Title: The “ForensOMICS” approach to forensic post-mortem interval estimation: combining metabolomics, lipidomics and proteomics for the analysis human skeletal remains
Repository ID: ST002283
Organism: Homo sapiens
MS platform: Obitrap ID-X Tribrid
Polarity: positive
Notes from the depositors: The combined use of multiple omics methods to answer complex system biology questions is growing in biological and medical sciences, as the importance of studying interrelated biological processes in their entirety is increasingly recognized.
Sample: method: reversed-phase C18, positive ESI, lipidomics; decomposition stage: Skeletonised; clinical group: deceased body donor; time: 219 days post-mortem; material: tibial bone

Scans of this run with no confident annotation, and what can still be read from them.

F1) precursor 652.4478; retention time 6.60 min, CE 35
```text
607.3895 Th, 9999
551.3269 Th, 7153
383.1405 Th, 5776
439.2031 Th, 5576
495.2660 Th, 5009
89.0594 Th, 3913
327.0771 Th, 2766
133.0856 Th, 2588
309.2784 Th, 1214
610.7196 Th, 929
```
Mass differences fit C2H7N to 607.3895. Fragments with one fitting formula: 89.0594 C4H9O2+. Commonly read as 89.0594 (polyethylene glycol unit), though other structures fit.

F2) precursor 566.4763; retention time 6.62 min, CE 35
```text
326.2684 Th, 9999 <C19H36NO3+>
76.0391 Th, 4907 <C2H6NO2+>
344.2790 Th, 3557 <C19H38NO4+>
311.2944 Th, 2829 <C20H39O2+>
123.1520 Th, 2409
95.0853 Th, 2359 <C7H11+>
81.0697 Th, 2080 <C6H9+>
107.9427 Th, 1837
381.4539 Th, 1628
143.1035 Th, 1621
```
C34H64NO5+; most likely C34H63NO5 as [M+H]+. No structure assigned.
Structure candidates for C34H63NO5 [M+H]+, most likely first: CC(C)CCCCCCCC=CCCC(=O)OC(CCCCCCCCCCCC(C)C)CC(=O)NCC(=O)O: 17%; CCCCCC=CCCCCCCCC(=O)OC(CCCCCCCC)CCCCCCCC(=O)NCC(=O)O: 6%; 2-[7-[(Z)-docos-13-enoyl]oxydecanoylamino]acetic acid, CCCCCCCCC=CCCCCCCCCCCCC(=O)OC(CCC)CCCCCC(=O)NCC(=O)O: 6%; 2-[[(Z)-9-decanoyloxydocos-13-enoyl]amino]acetic acid, CCCCCCCCC=CCCCC(CCCCCCCC(=O)NCC(=O)O)OC(=O)CCCCCCCCC: 5%; 2-[9-[(Z)-tridec-9-enoyl]oxynonadecanoylamino]acetic acid, CCCC=CCCCCCCCC(=O)OC(CCCCCCCCCC)CCCCCCCC(=O)NCC(=O)O: 5%; not listed: 61%

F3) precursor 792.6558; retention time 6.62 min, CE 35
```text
245.1853 Th, 9999 <C12H25N2O3+>
86.0960 Th, 7411 <C5H12N+>
531.4513 Th, 5331 <C33H59N2O3+>
662.5460 Th, 5097
503.4571 Th, 4304 <C32H59N2O2+>
89.0593 Th, 2558
133.0854 Th, 2325
603.5338 Th, 2251 <C39H71O4+>
775.6304 Th, 2242 <C45H83N4O6+ (NH3 lost)>
549.4613 Th, 1922 <C33H61N2O4+>
```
C45H86N5O6+; most likely C45H82N4O6 as [M+NH4]+. No structure assigned. The spectrum may be mixed.

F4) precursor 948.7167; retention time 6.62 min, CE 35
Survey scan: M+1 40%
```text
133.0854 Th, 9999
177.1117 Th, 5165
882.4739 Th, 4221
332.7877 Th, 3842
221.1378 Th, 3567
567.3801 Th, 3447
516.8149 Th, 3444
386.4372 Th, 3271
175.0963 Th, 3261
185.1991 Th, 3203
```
Unassigned.

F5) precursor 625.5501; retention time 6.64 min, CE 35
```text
625.5511 Th, 9999 <C37H73N2O5+ (precursor)>
115.0862 Th, 6201 <C5H11N2O+>
365.3159 Th, 3425 <C22H41N2O2+>
383.3272 Th, 2697 <C22H43N2O3+>
89.0593 Th, 1355
116.0702 Th, 1230 <C5H10NO2+>
347.3060 Th, 1059
607.5364 Th, 911
366.3011 Th, 834
133.0853 Th, 781
```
C37H73N2O5+; most likely C37H72N2O5 as [M+H]+. No structure assigned. Likely class: Carboxylic acids and derivatives.
Structure candidates for C37H72N2O5 [M+H]+, most likely first: Ornithine-containing lipid, CC(C)CCCCCCCCCCCC(=O)OC(CCCCCCCCCCCC(C)C)CC(=O)NC(CCCN)C(=O)O: 13%; not listed: 87%

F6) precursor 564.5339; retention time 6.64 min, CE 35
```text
564.5349 Th, 9999 <C36H70NO3+ (precursor)>
268.2997 Th, 1312 <C18H38N+>
142.1587 Th, 1258 <C9H20N+>
89.0594 Th, 1103
158.1172 Th, 886 <C8H16NO2+>
408.3837 Th, 854 <C26H50NO2+>
133.0855 Th, 727
140.1066 Th, 564 <C8H14NO+>
546.5257 Th, 443
359.0280 Th, 390
```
Ion formula C36H70NO3+; adduct and structure open. This scan alone may not settle the call.

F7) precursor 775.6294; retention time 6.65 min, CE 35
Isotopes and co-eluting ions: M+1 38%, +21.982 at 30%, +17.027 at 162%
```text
86.0961 Th, 9999 <C5H12N+>
245.1855 Th, 8915 <C12H25N2O3+>
531.4506 Th, 8495 <C33H59N2O3+>
503.4554 Th, 6576 <C32H59N2O2+>
662.5462 Th, 2390
199.1804 Th, 2010 <C11H23N2O+>
639.6436 Th, 1633
603.5320 Th, 1627 <C39H71O4+>
133.0850 Th, 1439
646.2535 Th, 1376
```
C45H83N4O6+; most likely C45H82N4O6 as [M+H]+. No structure assigned.

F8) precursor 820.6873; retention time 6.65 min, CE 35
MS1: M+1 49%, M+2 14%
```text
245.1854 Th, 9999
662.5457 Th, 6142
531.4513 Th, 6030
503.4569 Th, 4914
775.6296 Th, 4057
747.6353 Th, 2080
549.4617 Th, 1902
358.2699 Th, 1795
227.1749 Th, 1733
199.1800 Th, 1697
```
Mass differences fit C2H7N to 775.6296.

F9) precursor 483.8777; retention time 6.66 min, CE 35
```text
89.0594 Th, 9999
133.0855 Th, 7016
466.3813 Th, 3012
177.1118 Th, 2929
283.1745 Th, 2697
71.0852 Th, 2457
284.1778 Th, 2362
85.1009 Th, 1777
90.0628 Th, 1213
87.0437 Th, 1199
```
Fragments with one fitting formula: 89.0594 C4H9O2+, 87.0437 C4H7O2+, 85.1009 C6H13+, 71.0852 C5H11+. Commonly read as 89.0594 (polyethylene glycol unit), though other structures fit. The spectrum may be mixed.

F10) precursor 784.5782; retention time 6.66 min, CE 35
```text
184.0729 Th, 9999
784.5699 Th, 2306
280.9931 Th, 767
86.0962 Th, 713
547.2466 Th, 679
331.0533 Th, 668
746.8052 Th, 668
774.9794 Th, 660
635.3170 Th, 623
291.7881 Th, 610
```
Fragments with one fitting formula: 86.0962 C5H12N+.

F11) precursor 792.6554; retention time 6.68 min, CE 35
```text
245.1854 Th, 9999 <C12H25N2O3+>
86.0961 Th, 9018 <C5H12N+>
133.0854 Th, 6157
89.0594 Th, 6147
503.4575 Th, 5341 <C32H59N2O2+>
531.4506 Th, 5214 <C33H59N2O3+>
662.5464 Th, 4025
177.1116 Th, 2479
775.6302 Th, 2422 <C45H83N4O6+ (NH3 lost)>
549.4608 Th, 1935 <C33H61N2O4+>
```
Tentative composition C45H86N5O6+. This scan alone may not settle the call. The spectrum may be mixed.

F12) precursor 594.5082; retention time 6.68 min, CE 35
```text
89.0593 Th, 9999
133.0855 Th, 6567
177.1114 Th, 2422
87.0437 Th, 2197 <C4H7O2+>
85.1009 Th, 1451 <C6H13+>
221.1377 Th, 1226
90.0626 Th, 1114
594.5101 Th, 801 <C36H68NO5+ (precursor)>
381.8240 Th, 707
97.1008 Th, 654 <C7H13+>
```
C36H68NO5+; most likely C36H64O5 as [M+NH4]+. No structure assigned. This scan alone may not settle the call. The spectrum may be mixed.

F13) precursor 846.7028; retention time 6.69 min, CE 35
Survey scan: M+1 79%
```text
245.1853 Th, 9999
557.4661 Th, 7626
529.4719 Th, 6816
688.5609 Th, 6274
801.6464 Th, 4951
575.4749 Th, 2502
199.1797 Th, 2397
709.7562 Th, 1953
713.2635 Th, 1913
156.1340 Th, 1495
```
Mass differences fit C2H7N to 801.6464.

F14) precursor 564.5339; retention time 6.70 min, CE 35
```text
564.5346 Th, 9999 <C36H70NO3+ (precursor)>
89.0593 Th, 1311
268.3000 Th, 1107 <C18H38N+>
128.1429 Th, 872 <C8H18N+>
546.5254 Th, 727
142.1586 Th, 679 <C9H20N+>
133.0855 Th, 668
158.1169 Th, 607 <C8H16NO2+>
408.3836 Th, 560 <C26H50NO2+>
97.1010 Th, 429 <C7H13+>
```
Tentative composition C36H70NO3+.
Structure candidates for C36H69NO3 [M+H]+, most likely first: CCCCCCCCC=CCCCCCCCCNC(=O)CCCCCCCCCCCCCCCCC(=O)O (in silico): 10%; not listed: 90%

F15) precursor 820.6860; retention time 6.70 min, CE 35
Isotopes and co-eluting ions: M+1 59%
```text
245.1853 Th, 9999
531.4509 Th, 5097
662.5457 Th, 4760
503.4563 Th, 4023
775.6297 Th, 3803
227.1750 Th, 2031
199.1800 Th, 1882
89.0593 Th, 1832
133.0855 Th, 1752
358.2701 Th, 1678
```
Mass differences fit C2H7N to 775.6297. Fragments with one fitting formula: 89.0593 C4H9O2+. Commonly read as 89.0593 (polyethylene glycol unit), though other structures fit.

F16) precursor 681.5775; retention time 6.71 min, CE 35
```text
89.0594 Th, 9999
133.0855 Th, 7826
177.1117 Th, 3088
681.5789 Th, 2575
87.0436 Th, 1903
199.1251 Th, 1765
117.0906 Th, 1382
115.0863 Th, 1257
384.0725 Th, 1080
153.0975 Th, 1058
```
Fragments with one fitting formula: 117.0906 C6H13O2+, 115.0863 C5H11N2O+, 89.0594 C4H9O2+, 87.0436 C4H7O2+. Commonly read as 89.0594 (polyethylene glycol unit), though other structures fit. The spectrum may be mixed.

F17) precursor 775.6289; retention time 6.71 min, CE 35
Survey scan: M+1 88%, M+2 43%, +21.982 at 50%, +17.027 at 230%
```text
86.0961 Th, 9999 <C5H12N+>
245.1852 Th, 9672 <C12H25N2O3+>
531.4526 Th, 8378 <C33H59N2O3+>
678.4475 Th, 4084
323.7459 Th, 4028
690.8856 Th, 3466
314.7336 Th, 3127
243.9839 Th, 3086
437.1161 Th, 3047
183.8058 Th, 3015
```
Tentative composition C45H83N4O6+. This scan alone may not settle the call.

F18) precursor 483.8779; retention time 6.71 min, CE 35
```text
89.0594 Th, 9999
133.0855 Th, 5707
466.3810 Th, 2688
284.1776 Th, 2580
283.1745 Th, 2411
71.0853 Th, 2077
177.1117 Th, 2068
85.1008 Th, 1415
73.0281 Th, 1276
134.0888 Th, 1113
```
Fragments with one fitting formula: 89.0594 C4H9O2+, 85.1008 C6H13+, 73.0281 C3H5O2+, 71.0853 C5H11+. Commonly read as 89.0594 (polyethylene glycol unit), though other structures fit. The spectrum may be mixed.

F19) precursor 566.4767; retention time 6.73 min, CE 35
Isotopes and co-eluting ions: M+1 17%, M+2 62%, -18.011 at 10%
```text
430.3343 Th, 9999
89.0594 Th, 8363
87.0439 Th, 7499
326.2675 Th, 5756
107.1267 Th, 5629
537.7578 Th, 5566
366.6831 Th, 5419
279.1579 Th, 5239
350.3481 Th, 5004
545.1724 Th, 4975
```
Tentative composition C34H64NO5+. This scan alone may not settle the call. Some main peaks are unassigned, so the spectrum may be mixed.

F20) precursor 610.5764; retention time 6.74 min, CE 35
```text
283.2627 Th, 9999 <C18H35O2+>
610.5755 Th, 6635 <C38H76NO4+ (precursor)>
311.2934 Th, 1756 <C20H39O2+>
255.2316 Th, 890 <C16H31O2+>
355.0704 Th, 851
89.0594 Th, 579
254.2752 Th, 521
132.0539 Th, 442
```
Tentative composition C38H76NO4+.
Structure candidates for C38H76NO4 [M]+, most likely first: bis(2-hexadecanoyloxyethyl)-dimethylazanium, CCCCCCCCCCCCCCCC(=O)OCC[N+](C)(C)CCOC(=O)CCCCCCCCCCCCCCC: 36%; not listed: 64%

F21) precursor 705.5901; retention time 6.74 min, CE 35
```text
184.0742 Th, 9999 <C12H10NO+>
550.4945 Th, 1492 <C31H69NO4P+>
86.0967 Th, 1094 <C5H12N+>
89.0600 Th, 717
125.0003 Th, 691 <C2H6O4P+>
705.5994 Th, 536
133.0865 Th, 402
89.0571 Th, 224
177.1128 Th, 202
```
[M+H]+ of SM 34:0;O2, C39H81N2O6P. This scan alone may not settle the call. The spectrum may be mixed.

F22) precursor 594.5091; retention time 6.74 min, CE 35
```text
89.0594 Th, 9999
133.0855 Th, 5912
177.1116 Th, 2418
87.0438 Th, 1833 <C4H7O2+>
221.1382 Th, 1229
85.1009 Th, 1068 <C6H13+>
134.0888 Th, 914
117.0906 Th, 909 <C6H13O2+>
90.0628 Th, 908
80.0542 Th, 663
```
C36H68NO5+; most likely C36H64O5 as [M+NH4]+. No structure assigned. This scan alone may not settle the call.

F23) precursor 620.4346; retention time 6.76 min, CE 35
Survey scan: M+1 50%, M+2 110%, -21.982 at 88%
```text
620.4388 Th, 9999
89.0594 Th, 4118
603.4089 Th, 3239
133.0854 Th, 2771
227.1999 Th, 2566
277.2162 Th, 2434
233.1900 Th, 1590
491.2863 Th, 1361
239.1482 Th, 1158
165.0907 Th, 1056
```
Mass differences fit NH3 to 603.4089. Fragments with one fitting formula: 165.0907 C10H13O2+, 89.0594 C4H9O2+. Commonly read as 89.0594 (polyethylene glycol unit), though other structures fit.

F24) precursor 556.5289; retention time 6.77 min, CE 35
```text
89.0595 Th, 9999
371.2276 Th, 9940
538.5182 Th, 7895 <C34H68NO3+ (H2O lost)>
133.0856 Th, 7524
177.1118 Th, 3000
556.5286 Th, 2822 <C34H70NO4+ (precursor)>
539.4141 Th, 2651
520.5076 Th, 1877 <C34H66NO2+ (2 H2O lost)>
270.2786 Th, 1581 <C17H36NO+>
493.4803 Th, 1472
```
Tentative composition C34H70NO4+. The spectrum may be mixed.

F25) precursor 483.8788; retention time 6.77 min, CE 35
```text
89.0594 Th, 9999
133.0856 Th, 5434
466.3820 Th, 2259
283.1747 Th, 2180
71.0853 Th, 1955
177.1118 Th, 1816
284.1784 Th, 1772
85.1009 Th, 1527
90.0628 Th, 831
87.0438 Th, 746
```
Fragments with one fitting formula: 89.0594 C4H9O2+, 87.0438 C4H7O2+, 85.1009 C6H13+, 71.0853 C5H11+. Commonly read as 89.0594 (polyethylene glycol unit), though other structures fit. The spectrum may be mixed.

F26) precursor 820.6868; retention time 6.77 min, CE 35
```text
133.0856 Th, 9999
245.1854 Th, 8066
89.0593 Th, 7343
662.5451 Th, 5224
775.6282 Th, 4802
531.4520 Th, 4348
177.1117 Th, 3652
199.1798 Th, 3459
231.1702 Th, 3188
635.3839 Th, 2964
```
Mass differences fit C2H7N to 775.6282. Fragments with one fitting formula: 89.0593 C4H9O2+. Commonly read as 89.0593 (polyethylene glycol unit), though other structures fit. The spectrum may be mixed.

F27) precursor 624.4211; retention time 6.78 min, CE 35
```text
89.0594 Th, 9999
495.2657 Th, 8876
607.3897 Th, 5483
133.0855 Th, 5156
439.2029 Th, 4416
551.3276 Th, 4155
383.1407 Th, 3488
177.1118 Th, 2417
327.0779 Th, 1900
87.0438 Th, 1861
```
Fragments with one fitting formula: 89.0594 C4H9O2+, 87.0438 C4H7O2+. Commonly read as 89.0594 (polyethylene glycol unit), though other structures fit. The spectrum may be mixed.

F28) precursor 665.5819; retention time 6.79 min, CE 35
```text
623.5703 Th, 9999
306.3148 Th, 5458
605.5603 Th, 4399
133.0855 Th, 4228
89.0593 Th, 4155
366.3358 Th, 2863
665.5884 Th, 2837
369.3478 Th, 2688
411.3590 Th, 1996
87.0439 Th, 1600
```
Mass differences fit C2H2O to 623.5703, C2H4O2 to 605.5603. Fragments with one fitting formula: 89.0593 C4H9O2+, 87.0439 C4H7O2+. Commonly read as 89.0593 (polyethylene glycol unit), though other structures fit. The spectrum may be mixed.

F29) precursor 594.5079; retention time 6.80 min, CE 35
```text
89.0594 Th, 9999
133.0856 Th, 4550
177.1118 Th, 1964
87.0438 Th, 1329 <C4H7O2+>
576.4763 Th, 1048
85.1009 Th, 945 <C6H13+>
90.0627 Th, 864
134.0889 Th, 800
117.0908 Th, 768 <C6H13O2+>
178.1149 Th, 486
```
C36H68NO5+; most likely C36H64O5 as [M+NH4]+. No structure assigned. This scan alone may not settle the call.

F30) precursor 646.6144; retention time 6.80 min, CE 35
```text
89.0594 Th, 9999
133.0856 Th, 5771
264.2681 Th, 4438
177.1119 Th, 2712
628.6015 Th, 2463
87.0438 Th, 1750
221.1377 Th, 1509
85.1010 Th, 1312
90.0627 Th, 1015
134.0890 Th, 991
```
Mass differences fit H2O to 628.6015. Fragments with one fitting formula: 89.0594 C4H9O2+, 87.0438 C4H7O2+, 85.1010 C6H13+. Commonly read as 89.0594 (polyethylene glycol unit), though other structures fit.

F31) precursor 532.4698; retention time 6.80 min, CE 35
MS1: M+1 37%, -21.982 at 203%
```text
532.4688 Th, 9999 <C32H63NNaO3+ (precursor)>
515.3568 Th, 962
89.0592 Th, 678
403.2321 Th, 597
277.2158 Th, 481 <C18H29O2+>
133.0855 Th, 453
177.1116 Th, 410
233.1896 Th, 331 <C16H25O+>
165.0905 Th, 289 <C10H13O2+>
121.0645 Th, 231 <C8H9O+>
```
Ion formula C32H63NNaO3+; adduct and structure open. Likely class: Sphingolipids. This ion alone may not settle the call.

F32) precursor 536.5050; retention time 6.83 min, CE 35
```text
262.2524 Th, 9999 <C18H32N+>
518.4925 Th, 2447 <C34H64NO2+ (H2O lost)>
89.0593 Th, 2088
250.2523 Th, 1225 <C17H32N+>
133.0856 Th, 1099
280.2632 Th, 967 <C18H34NO+>
264.2679 Th, 572 <C18H34N+>
71.0852 Th, 524 <C5H11+>
500.4826 Th, 510 <C34H62NO+ (2 H2O lost)>
177.1116 Th, 451
```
A weak lead: Cer 34:2;O2, C34H65NO3, [M+H]+. The spectrum may be mixed.

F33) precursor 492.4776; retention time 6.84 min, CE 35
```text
264.2680 Th, 9999 <C18H34N+>
89.0594 Th, 8573
208.2055 Th, 7035 <C14H26N+>
133.0854 Th, 5898
236.2368 Th, 5844 <C16H30N+>
492.4767 Th, 3161 <C32H62NO2+ (precursor)>
71.0853 Th, 2763 <C5H11+>
85.1009 Th, 2239 <C6H13+>
177.1119 Th, 1972
87.0438 Th, 1793 <C4H7O2+>
```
Probably Cer 32:1;O2, C32H63NO3, as [M+H-H2O]+. This ion alone may not settle the call. The spectrum may be mixed.

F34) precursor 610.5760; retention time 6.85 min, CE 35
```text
610.5777 Th, 9999 <C38H76NO4+ (precursor)>
283.2626 Th, 8964 <C18H35O2+>
311.2939 Th, 7167 <C20H39O2+>
565.5553 Th, 6674 <C37H73O3+ (CH3NO lost)>
355.0710 Th, 4936
390.8783 Th, 3596
575.5077 Th, 3471
285.0093 Th, 3381
89.0595 Th, 3239
305.3815 Th, 3110
```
Tentative composition C38H76NO4+.
Structure candidates for C38H76NO4 [M]+, most likely first: bis(2-hexadecanoyloxyethyl)-dimethylazanium, CCCCCCCCCCCCCCCC(=O)OCC[N+](C)(C)CCOC(=O)CCCCCCCCCCCCCCC: 30%; not listed: 70%
